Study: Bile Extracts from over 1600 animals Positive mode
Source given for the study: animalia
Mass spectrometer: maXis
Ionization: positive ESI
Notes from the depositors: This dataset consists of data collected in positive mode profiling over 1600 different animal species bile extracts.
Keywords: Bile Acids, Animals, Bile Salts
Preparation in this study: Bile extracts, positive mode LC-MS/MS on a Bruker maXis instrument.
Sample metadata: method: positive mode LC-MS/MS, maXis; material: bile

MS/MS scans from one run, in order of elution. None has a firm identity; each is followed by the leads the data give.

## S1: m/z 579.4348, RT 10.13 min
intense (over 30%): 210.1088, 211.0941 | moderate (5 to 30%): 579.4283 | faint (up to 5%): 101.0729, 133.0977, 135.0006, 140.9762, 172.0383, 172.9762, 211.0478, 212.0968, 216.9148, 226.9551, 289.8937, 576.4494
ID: Ion formula probably C36H60NaO4+. A better scan would help confirm this. Much of the strong signal is not assigned to this ion.

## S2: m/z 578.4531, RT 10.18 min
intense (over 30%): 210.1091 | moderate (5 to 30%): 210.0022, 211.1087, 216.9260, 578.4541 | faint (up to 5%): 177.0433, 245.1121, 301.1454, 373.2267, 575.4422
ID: Formula candidates: C31H65NO6P+ 0.33. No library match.

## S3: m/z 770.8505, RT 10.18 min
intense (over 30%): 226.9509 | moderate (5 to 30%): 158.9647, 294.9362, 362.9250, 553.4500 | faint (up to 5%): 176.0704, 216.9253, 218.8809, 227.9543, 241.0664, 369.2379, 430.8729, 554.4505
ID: Probably not a sample metabolite as such: salt cluster ion, C11H7O18F6Na10+.

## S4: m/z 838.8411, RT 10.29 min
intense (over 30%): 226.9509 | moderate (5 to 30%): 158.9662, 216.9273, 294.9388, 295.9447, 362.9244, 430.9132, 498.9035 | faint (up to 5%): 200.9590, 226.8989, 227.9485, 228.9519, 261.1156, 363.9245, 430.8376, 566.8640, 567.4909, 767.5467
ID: Probably not a sample metabolite as such: salt cluster ion, C12H8O20F6Na11+.

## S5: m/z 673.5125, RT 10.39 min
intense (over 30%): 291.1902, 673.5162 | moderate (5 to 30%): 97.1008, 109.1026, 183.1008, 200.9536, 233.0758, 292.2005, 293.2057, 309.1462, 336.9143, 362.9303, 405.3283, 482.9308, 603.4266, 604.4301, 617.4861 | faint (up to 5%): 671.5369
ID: Ion formula probably C40H74KO5+. Another ion of the same compound would help confirm this. Much of the strong signal is not assigned to this ion.

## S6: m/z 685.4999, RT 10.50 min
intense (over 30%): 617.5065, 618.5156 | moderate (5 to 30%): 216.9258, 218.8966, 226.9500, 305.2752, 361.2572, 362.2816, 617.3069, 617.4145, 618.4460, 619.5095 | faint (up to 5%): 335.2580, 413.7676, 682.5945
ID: Reads as inorganic or metal-containing ion. A better scan would help confirm this.

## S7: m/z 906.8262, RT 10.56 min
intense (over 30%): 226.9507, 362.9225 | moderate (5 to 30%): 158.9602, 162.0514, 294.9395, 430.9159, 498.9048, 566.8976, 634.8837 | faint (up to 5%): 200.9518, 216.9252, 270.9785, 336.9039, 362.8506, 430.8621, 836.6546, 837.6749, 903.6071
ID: Probably not a sample metabolite as such: salt cluster ion, C13H13O26Na14+. A better scan would help confirm this.

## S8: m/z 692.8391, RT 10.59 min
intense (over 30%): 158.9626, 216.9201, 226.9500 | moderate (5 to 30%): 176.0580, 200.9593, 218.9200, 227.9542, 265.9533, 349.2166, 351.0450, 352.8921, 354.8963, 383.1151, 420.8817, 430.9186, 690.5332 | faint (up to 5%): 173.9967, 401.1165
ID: Reads as inorganic or metal-containing ion.
